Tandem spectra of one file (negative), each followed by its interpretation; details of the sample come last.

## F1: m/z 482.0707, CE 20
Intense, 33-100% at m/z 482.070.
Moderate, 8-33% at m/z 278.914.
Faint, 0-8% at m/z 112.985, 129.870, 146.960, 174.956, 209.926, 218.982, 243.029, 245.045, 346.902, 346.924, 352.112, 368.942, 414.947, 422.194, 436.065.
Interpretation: Likely inorganic or metal-containing ion.

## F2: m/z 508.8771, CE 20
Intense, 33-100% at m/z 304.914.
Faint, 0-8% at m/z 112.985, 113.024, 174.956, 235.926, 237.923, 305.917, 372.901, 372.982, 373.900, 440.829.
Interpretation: Likely inorganic or metal-containing ion.

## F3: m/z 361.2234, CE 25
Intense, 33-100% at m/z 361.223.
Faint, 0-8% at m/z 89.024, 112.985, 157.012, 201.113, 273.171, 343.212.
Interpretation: Precursor loses H2O to 343.212. Fragments with one fitting formula: 89.024 C3H5O3-. Commonly read as 89.024 (lactate), though other structures fit. Formula: undetermined. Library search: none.

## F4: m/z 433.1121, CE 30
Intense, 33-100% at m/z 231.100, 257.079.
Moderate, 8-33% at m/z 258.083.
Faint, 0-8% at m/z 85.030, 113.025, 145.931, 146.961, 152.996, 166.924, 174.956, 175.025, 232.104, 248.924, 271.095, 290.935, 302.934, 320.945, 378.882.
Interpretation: Precursor loses C6H8O6 to 257.079. Fragments with one fitting formula: 113.025 C5H5O3-. Formula: undetermined. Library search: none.

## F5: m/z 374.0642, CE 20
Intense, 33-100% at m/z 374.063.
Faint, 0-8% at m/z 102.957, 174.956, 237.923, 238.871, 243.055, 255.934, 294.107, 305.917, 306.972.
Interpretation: Likely inorganic or metal-containing ion.

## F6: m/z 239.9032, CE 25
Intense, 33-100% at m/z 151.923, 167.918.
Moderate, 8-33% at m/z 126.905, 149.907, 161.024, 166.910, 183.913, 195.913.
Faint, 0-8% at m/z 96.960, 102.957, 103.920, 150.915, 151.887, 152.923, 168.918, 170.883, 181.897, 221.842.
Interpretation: Likely inorganic or metal-containing ion.

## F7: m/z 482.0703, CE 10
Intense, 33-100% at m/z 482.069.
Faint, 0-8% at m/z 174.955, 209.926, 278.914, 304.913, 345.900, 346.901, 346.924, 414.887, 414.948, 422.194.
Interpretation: Likely inorganic or metal-containing ion.

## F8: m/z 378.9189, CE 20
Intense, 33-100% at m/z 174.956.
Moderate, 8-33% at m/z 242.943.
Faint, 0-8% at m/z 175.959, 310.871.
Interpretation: Likely inorganic or metal-containing ion.

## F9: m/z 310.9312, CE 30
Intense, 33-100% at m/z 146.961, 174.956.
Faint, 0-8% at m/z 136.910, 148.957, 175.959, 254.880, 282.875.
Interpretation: Likely inorganic or metal-containing ion.

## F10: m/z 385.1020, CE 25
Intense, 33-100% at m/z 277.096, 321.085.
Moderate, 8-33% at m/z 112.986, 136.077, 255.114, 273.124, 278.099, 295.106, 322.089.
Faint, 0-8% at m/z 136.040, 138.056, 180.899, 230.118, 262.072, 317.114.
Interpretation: Precursor loses CH2O2 + H2O to 321.085. Fragments with one fitting formula: 138.056 C7H8NO2-, 136.077 C8H10NO-. Formula: undetermined. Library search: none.

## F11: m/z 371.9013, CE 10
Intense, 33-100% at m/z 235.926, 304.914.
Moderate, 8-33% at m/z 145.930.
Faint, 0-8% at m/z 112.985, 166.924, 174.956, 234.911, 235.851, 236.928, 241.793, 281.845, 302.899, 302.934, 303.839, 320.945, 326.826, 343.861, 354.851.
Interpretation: Likely inorganic or metal-containing ion.

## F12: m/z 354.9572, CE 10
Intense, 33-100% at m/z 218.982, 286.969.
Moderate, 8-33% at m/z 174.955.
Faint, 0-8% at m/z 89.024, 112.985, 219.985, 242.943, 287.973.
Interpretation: Likely inorganic or metal-containing ion.

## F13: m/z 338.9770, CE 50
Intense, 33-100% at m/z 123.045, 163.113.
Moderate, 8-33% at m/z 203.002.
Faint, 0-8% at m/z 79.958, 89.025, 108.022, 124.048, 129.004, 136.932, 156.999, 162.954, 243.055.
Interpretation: Fragments with one fitting formula: 123.045 C7H7O2-. Formula: undetermined. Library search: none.

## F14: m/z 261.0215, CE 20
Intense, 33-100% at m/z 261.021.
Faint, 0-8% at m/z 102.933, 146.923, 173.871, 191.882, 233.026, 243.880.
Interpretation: Likely inorganic or metal-containing ion.

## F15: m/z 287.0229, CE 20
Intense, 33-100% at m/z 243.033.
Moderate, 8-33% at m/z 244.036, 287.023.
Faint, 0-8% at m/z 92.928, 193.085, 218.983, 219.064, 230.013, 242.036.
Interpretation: Precursor loses CO2 to 243.033. Ranked ion formulas (unconfirmed): C11H11O7S- 0.45. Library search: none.

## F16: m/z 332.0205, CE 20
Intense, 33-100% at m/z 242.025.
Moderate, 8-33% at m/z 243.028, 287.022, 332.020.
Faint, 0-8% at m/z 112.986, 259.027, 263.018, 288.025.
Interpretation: Ranked ion formulas (unconfirmed): C13H9F3NO4S- 0.08. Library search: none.

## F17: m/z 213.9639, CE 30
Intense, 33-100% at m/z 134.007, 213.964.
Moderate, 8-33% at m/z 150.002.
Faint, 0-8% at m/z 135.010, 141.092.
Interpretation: Tentatively 2-Benzothiazolesulfonic acid, O=S(=O)(O)c1nc2ccccc2s1 (C7H5NO3S2, [M-H]-).
Candidates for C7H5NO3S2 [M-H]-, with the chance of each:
2-Benzothiazolesulfonic acid, O=S(=O)(O)c1nc2ccccc2s1: 0.64
none of these: 0.36
Peaks:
134.007 C7H4NS- loss of SO3
150.002 C7H4NOS- loss of O2S
213.964 C7H4NO3S2- (precursor)

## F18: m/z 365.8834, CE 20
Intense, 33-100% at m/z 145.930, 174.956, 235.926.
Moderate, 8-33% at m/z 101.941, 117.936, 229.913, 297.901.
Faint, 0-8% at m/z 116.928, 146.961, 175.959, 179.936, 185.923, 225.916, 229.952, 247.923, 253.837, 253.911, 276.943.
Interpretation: Likely inorganic or metal-containing ion.

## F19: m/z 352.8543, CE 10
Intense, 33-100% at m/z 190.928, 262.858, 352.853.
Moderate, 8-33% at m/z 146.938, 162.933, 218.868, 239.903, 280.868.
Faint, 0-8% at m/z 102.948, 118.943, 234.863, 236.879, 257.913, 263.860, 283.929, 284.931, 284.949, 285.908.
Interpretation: Likely inorganic or metal-containing ion.

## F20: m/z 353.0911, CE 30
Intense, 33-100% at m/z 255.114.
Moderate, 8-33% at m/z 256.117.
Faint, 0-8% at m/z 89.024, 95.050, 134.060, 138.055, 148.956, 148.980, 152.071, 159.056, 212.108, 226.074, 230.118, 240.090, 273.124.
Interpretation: Tentatively C=CC1=C(C)C(O)(C=C2NC(=O)C(CCC(=O)O)=C2C)NC1=O or a related isomer (C16H18N2O5, [M+Cl]-). This ion alone may not settle the call.
Peaks:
152.071 C8H10NO2-
212.108 C14H14NO-
230.118 C14H16NO2-
255.114 C15H15N2O2- loss of CH3ClO3
273.124 C15H17N2O3- loss of CHClO2

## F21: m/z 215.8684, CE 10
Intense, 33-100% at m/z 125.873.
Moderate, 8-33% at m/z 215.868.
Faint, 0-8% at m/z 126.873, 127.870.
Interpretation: Likely inorganic or metal-containing ion. A better scan would help confirm this.

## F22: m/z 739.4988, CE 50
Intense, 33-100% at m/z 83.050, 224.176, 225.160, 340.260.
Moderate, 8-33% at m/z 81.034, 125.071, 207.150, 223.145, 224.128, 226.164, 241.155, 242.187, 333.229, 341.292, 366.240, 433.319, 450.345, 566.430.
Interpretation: Formula: undetermined. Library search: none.

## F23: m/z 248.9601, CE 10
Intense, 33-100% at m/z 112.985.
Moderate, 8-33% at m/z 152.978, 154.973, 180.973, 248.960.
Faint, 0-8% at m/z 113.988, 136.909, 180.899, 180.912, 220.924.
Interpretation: Likely inorganic or metal-containing ion. A better scan would help confirm this.

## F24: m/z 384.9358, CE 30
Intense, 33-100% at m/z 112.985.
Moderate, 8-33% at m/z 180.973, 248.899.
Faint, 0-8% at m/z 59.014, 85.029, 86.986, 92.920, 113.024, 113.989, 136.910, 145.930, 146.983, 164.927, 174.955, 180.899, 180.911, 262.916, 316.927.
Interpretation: Likely inorganic or metal-containing ion.

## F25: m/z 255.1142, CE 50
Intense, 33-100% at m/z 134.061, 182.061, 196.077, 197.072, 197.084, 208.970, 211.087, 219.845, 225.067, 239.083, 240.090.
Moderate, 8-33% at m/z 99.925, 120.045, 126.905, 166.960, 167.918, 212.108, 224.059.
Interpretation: Tentative composition C15H15N2O2-.
Peaks:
120.045 C7H6NO-
134.061 C8H8NO-
182.061 C12H8NO- loss of C3H7NO
196.077 C13H10NO- loss of C2H5NO
197.072 C12H9N2O- loss of C3H6O
197.084 C13H11NO-•
211.087 C13H11N2O- loss of C2H4O
212.108 C14H14NO- loss of HNCO
225.067 C13H9N2O2- loss of C2H6
239.083 C14H11N2O2- loss of CH4
240.090 C14H12N2O2-•

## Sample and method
Species named by the depositors: Homo sapiens
Study: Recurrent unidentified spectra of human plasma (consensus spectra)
